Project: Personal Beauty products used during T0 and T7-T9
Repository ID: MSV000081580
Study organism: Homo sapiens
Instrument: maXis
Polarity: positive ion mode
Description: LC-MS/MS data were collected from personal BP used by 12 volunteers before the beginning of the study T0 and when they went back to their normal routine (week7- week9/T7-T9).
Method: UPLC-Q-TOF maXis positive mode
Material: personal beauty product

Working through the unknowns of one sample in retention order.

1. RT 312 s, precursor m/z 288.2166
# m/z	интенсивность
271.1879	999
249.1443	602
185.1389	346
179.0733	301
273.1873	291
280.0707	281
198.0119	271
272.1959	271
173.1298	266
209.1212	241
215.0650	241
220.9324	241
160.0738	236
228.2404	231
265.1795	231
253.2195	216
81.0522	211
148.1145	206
Tentative composition C15H30NO4+. Some main peaks are unassigned, so the spectrum may be mixed.

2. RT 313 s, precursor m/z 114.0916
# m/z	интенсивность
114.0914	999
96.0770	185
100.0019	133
Ion formula C6H12NO+; adduct and structure open. This scan alone may not settle the call.

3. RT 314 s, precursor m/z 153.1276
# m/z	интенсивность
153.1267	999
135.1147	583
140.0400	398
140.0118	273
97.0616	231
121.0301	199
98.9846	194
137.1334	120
Ion C10H17O+, likely [M+H]+ of C10H16O; structure open.

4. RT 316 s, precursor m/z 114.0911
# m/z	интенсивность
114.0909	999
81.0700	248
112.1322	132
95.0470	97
Ion formula C6H12NO+; adduct and structure open.

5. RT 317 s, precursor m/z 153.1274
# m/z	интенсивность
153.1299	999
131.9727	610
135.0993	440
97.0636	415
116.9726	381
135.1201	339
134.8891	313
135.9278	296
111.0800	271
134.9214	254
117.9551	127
Precursor loses C3H6 to 111.0800, C4H8 to 97.0636.

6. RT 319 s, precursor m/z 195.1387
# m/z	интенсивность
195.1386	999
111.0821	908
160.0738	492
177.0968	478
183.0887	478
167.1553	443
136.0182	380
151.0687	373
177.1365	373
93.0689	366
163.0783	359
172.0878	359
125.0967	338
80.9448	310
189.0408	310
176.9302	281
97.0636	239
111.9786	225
Tentative composition C12H19O2+. May be an in-source fragment. Some main peaks are unassigned, so the spectrum may be mixed.

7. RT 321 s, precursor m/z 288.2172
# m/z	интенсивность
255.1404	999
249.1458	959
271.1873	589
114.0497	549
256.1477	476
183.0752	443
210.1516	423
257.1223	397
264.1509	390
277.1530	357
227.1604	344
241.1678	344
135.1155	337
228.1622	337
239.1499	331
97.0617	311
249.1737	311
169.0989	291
Tentative composition C15H30NO4+. Some main peaks are unassigned, so the spectrum may be mixed.

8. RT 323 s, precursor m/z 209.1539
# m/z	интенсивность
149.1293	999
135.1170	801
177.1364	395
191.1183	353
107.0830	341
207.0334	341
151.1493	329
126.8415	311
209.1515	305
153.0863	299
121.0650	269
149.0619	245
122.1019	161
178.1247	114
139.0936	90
Tentative composition C13H21O2+. Some main peaks are unassigned, so the spectrum may be mixed.

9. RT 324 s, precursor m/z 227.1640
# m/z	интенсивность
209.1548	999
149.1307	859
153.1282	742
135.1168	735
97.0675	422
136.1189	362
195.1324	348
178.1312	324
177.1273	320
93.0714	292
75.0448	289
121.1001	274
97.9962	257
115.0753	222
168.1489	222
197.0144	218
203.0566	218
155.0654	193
Ion formula C13H23O3+; adduct and structure open. Some main peaks are unassigned, so the spectrum may be mixed.

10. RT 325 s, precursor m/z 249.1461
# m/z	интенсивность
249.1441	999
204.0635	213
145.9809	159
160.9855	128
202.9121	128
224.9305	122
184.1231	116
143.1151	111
Ion formula C13H22NaO3+; adduct and structure open. This ion alone may not settle the call.

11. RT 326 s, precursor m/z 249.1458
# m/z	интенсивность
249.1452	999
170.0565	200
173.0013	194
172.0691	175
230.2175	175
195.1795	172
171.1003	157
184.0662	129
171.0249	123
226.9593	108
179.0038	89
Ion formula C13H22NaO3+; adduct and structure open. This ion alone may not settle the call.

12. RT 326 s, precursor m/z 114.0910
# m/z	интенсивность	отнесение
114.0909	999	precursor
94.0475	223
79.0527	126	C6H7+ (H2O + NH3 lost)
84.0795	122	C5H10N+ (CH2O lost)
Ion C6H12NO+, likely [M+H]+ of C6H11NO; structure open. Estimated probability 0.90.

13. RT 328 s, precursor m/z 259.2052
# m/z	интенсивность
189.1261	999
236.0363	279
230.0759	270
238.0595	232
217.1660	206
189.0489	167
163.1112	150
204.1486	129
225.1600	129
Formula candidates: C18H27O+ 0.30.

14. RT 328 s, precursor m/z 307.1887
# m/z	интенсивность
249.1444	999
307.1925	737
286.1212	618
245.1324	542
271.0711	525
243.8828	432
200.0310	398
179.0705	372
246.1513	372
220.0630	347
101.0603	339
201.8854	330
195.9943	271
Tentative composition C18H27O4+. This ion alone may not settle the call. Some main peaks are unassigned, so the spectrum may be mixed.

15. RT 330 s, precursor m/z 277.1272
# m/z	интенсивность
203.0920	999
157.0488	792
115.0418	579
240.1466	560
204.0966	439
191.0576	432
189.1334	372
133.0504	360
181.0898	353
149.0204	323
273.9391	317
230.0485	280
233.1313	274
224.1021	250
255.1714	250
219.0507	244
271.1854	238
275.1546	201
[M+H]+ of C12H20O7, probably Triethyl citrate, CCOC(=O)CC(O)(CC(=O)OCC)C(=O)OCC. Some main peaks are unassigned, so the spectrum may be mixed.
